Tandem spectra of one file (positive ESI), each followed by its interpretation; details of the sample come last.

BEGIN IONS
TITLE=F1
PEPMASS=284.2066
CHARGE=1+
86.097 65
89.060 865 C4H9O2+
132.102 57
133.086 691 C6H13O3+
151.097 65 C6H15O4+
177.112 112
195.123 48 C8H19O5+
197.129 56
239.149 999 C10H23O6+
240.153 58
END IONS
[M+NH4]+ of C12H26O6; best candidate, uncertain: 3,6,9,12,15-Pentaoxaheptadecan-1-ol, CCOCCOCCOCCOCCOCCO. Likely class: Organooxygen compounds. Elutes at 0.8 min.
Candidates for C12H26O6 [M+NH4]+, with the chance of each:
- 0.54 3,6,9,12,15-Pentaoxaheptadecan-1-ol, CCOCCOCCOCCOCCOCCO
- 0.46 other

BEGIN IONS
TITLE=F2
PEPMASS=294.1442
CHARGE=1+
83.061 524 C4H7N2+
84.045 396 C4H6NO+
86.097 158 C5H12N+
101.071 107 C4H9N2O+
120.081 999 C8H10N+
166.087 624 C9H12NO2+
231.113 355 C13H15N2O2+
276.134 773 C14H18N3O3+
277.117 305 C14H17N2O4+
294.142 151 C14H20N3O4+ precursor
END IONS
Tentatively Gln-Phe, NC(=O)CCC(N)C(=O)NC(Cc1ccccc1)C(=O)O or a related isomer (C14H19N3O4, [M+H]+). Likely class: Carboxylic acids and derivatives. Elutes at 0.8 min.
Candidates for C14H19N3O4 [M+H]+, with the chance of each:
- 0.68 Gln-Phe, NC(=O)CCC(N)C(=O)NC(Cc1ccccc1)C(=O)O
- 0.32 other

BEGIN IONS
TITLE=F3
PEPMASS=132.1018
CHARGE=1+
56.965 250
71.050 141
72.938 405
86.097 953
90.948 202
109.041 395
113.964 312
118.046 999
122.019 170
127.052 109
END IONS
Ion C6H14NO2+, likely [M+H]+ of C6H13NO2; structure open. Much of the strong signal is not assigned to this ion. Elutes at 0.8 min.

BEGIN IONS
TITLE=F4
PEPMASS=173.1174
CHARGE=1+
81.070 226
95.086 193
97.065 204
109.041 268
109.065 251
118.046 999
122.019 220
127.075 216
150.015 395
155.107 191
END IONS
Ion C9H17O3+, likely [M+H]+ of C9H16O3; structure open. Much of the strong signal is not assigned to this ion. Elutes at 0.8 min.

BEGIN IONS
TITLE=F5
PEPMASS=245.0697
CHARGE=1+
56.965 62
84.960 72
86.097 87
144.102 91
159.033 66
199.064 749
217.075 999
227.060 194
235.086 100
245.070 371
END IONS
Likely metal adduct ion. Elutes at 0.8 min.

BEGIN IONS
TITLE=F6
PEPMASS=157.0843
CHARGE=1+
55.018 61 C3H3O+
56.965 47
87.044 49 C4H7O2+
93.070 92
97.065 999 C6H9O+
99.044 60
111.081 250
125.003 79
139.075 296
157.084 390 C6H14NaO3+ precursor
END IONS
Tentative composition C6H14NaO3+. A better scan would help confirm this. Elutes at 0.9 min.

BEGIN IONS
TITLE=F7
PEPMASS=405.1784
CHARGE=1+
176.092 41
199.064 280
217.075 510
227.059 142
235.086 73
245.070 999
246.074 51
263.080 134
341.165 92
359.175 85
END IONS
Ranked ion formulas (unconfirmed): C17H30N2O7P+ 0.14. Elutes at 0.9 min.

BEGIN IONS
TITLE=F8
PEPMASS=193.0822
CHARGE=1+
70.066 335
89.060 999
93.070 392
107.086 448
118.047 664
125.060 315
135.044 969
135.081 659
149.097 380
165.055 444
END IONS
By mass alone: 107.086 C8H11+, 93.070 C7H9+, 89.060 C4H9O2+. Often a marker: 89.060 (polyethylene glycol unit); isomers are possible. Elutes at 0.9 min.

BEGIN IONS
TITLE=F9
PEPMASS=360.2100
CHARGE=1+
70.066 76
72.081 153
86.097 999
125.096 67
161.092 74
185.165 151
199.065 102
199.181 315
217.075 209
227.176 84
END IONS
By mass alone: 161.092 C6H13N2O3+, 86.097 C5H12N+, 72.081 C4H10N+, 70.066 C4H8N+. Often a marker: 86.097 (leucine or isoleucine immonium); isomers are possible. Elutes at 0.9 min.

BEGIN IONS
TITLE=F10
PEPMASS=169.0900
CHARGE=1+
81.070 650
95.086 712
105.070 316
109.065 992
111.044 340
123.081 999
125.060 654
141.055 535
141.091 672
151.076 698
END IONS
No confident match or formula. Elutes at 0.9 min.

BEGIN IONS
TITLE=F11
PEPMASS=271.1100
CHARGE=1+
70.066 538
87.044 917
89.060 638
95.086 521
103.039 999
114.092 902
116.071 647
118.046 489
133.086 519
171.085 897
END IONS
By mass alone: 116.071 C5H10NO2+, 114.092 C6H12NO+, 103.039 C4H7O3+, 95.086 C7H11+, 89.060 C4H9O2+, 87.044 C4H7O2+, 70.066 C4H8N+. Often a marker: 89.060 (polyethylene glycol unit), 70.066 (proline immonium); isomers are possible. Elutes at 0.9 min.

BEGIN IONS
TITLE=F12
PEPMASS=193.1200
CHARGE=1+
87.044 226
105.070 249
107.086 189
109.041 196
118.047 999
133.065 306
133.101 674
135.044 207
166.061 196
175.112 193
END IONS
By mass alone: 87.044 C4H7O2+. Elutes at 1.0 min.

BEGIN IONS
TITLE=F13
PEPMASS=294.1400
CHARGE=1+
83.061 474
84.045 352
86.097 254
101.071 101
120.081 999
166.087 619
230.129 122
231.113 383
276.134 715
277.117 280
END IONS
By mass alone: 101.071 C4H9N2O+, 86.097 C5H12N+, 84.045 C4H6NO+, 83.061 C4H7N2+. Often a marker: 86.097 (leucine or isoleucine immonium), 84.045 (glutamate or glutamine fragment); isomers are possible. Elutes at 1.0 min.

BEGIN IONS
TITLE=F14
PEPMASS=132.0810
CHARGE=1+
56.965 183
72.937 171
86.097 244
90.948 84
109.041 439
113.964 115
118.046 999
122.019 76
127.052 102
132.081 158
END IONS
Tentative composition C9H10N+. A better scan would help confirm this. Much of the strong signal is not assigned to this ion. Elutes at 1.0 min.

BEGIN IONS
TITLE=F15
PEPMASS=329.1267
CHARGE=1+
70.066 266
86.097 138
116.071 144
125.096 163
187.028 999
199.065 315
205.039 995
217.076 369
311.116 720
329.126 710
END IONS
Precursor loses H2O to 311.116. By mass alone: 116.071 C5H10NO2+, 86.097 C5H12N+, 70.066 C4H8N+. Often a marker: 70.066 (proline immonium); isomers are possible. Elutes at 1.0 min.

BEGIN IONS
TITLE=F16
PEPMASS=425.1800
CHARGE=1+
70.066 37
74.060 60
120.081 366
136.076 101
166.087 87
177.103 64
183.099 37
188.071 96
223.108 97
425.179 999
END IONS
By mass alone: 120.081 C8H10N+, 74.060 C3H8NO+, 70.066 C4H8N+. Often a marker: 120.081 (phenylalanine immonium); isomers are possible. Elutes at 1.0 min.

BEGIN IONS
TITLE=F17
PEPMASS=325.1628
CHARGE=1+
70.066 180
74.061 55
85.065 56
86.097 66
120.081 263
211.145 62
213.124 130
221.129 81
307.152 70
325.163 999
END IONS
Precursor loses H2O to 307.152. By mass alone: 120.081 C8H10N+, 86.097 C5H12N+, 74.061 C3H8NO+, 70.066 C4H8N+. Often a marker: 120.081 (phenylalanine immonium), 86.097 (leucine or isoleucine immonium), 70.066 (proline immonium); isomers are possible. Ranked ion formulas (unconfirmed): C12H25N2O8+ 0.11. Elutes at 1.0 min.

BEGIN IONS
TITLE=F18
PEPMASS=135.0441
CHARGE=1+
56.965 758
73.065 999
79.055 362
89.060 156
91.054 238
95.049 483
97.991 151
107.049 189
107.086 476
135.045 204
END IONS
Tentative composition C8H7O2+. Much of the strong signal is not assigned to this ion. Elutes at 1.1 min.

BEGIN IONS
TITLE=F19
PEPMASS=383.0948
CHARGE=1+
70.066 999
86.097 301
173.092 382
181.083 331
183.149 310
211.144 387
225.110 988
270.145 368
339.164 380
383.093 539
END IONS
By mass alone: 86.097 C5H12N+, 70.066 C4H8N+. Often a marker: 86.097 (leucine or isoleucine immonium), 70.066 (proline immonium); isomers are possible. Elutes at 1.1 min.

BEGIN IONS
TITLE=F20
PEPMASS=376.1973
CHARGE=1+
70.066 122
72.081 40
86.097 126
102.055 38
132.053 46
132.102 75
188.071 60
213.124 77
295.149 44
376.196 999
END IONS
By mass alone: 102.055 C4H8NO2+, 86.097 C5H12N+, 72.081 C4H10N+, 70.066 C4H8N+. Often a marker: 86.097 (leucine or isoleucine immonium), 70.066 (proline immonium); isomers are possible. Elutes at 1.1 min.

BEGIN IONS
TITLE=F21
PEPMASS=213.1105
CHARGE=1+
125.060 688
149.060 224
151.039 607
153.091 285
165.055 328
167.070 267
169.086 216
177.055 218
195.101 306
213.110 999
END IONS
Tentative composition C9H18NaO4+. The call may need more than this one scan. Elutes at 1.1 min.

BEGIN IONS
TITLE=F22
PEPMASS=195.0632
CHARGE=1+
89.060 586 C4H9O2+
93.070 287 C7H9+
107.049 265 C7H7O+
107.086 473
131.086 333
135.044 548 C8H7O2+
135.081 455
149.096 591
177.091 455
195.064 999 C8H12NaO4+ precursor
END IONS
Tentative composition C8H12NaO4+. A better scan would help confirm this. Elutes at 1.1 min.

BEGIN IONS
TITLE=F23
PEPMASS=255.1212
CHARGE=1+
87.044 73 C4H7O2+
89.060 156 C4H9O2+
95.085 51 C7H11+
109.065 46 C7H9O+
133.086 73 C6H13O3+
209.139 53
232.929 53
237.110 200 C11H18NaO4+
239.149 46
255.120 999 C11H20NaO5+ precursor
END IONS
Ion C11H20NaO5+, likely [M+Na]+ of C11H20O5; structure open. Elutes at 1.1 min.

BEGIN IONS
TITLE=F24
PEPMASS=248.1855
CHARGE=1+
85.065 514 C5H9O+
109.065 368 C7H9O+
111.080 479 C7H11O+
120.081 431
125.096 473
153.091 496 C9H13O2+
167.107 874 C10H15O2+
195.102 999
213.113 505
221.077 372
END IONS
Composition C12H26NO4+; not identified further. Elutes at 1.1 min.

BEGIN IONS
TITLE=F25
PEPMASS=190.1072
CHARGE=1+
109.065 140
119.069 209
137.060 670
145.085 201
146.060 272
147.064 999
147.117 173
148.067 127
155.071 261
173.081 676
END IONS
Ion C8H16NO4+, likely [M+NH4]+ of C8H12O4; structure open. Elutes at 1.1 min.

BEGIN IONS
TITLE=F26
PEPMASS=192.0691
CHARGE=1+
56.050 281 C3H6N+
98.060 600 C5H8NO+
104.053 999 C4H10NS+
133.032 304 C5H9O2S+ (piece *C(CCSC)C(=O)O)
133.065 326
138.063 325
144.066 886 C6H10NO3+
150.059 417 C5H12NO2S+
174.084 285
174.127 364
END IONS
[M+H]+ of C7H13NO3S, probably N-acetyl-dl-methionine, CSCCC(NC(C)=O)C(=O)O. Likely class: Carboxylic acids and derivatives. Elutes at 1.2 min.
Candidates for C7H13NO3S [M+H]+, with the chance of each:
- 0.77 N-acetyl-dl-methionine, CSCCC(NC(C)=O)C(=O)O
- 0.23 other

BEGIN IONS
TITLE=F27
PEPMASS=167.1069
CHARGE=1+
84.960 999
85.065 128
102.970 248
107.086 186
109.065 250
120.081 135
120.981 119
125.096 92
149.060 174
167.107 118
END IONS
Precursor loses C2H4O2 to 107.086. By mass alone: 120.081 C8H10N+, 107.086 C8H11+. Elutes at 1.2 min.

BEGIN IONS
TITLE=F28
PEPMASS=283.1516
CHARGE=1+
89.060 339 C4H9O2+
99.044 14 C5H7O2+
133.086 127 C6H13O3+
177.113 24 C8H17O4+
215.060 42
225.110 36 C10H18NaO4+
233.070 22
243.054 29
265.141 21 C13H22NaO4+
283.152 999 C13H24NaO5+ precursor
END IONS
Tentative composition C13H24NaO5+. Elutes at 1.2 min.

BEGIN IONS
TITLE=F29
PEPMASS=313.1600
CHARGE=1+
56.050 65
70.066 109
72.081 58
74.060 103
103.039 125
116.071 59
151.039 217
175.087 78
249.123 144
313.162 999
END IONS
By mass alone: 116.071 C5H10NO2+, 103.039 C4H7O3+, 74.060 C3H8NO+, 72.081 C4H10N+, 70.066 C4H8N+, 56.050 C3H6N+. Often a marker: 70.066 (proline immonium); isomers are possible. Ranked ion formulas (unconfirmed): C15H25N2O3S+ 0.39. Elutes at 1.2 min.

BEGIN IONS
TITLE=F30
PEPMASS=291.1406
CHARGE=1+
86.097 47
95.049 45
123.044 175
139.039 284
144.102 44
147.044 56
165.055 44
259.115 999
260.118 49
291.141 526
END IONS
Precursor loses CH4O to 259.115. Elutes at 1.2 min.

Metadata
Source: Homo sapiens
MS platform: Q Exactive
Study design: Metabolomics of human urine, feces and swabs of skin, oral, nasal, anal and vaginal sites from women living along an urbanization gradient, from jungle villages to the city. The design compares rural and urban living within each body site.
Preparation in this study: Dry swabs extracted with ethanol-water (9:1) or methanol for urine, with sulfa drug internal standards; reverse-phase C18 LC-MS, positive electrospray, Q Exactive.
Material: vagina
Method: C18 positive ESI, Q Exactive
Clinical group: healthy
Extract: ethanol-water (9:1)
Title: Amerindians UrbanizationGradient
